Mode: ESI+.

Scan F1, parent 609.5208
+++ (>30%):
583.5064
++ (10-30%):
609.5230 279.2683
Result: Formula candidates: C41H69O3+ (94% of fragment height). Elutes at 6.7 min.

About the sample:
Source: Rattus norvegicus
Preparation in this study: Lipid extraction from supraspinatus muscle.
Health: rotator cuff tear
Time: 60 days after surgery
Setting: left shoulder
Material: supraspinatus muscle
Data set: Metabolomics Workbench ST000666 - GNPS - Rat Rotator Cuff Lipidomics
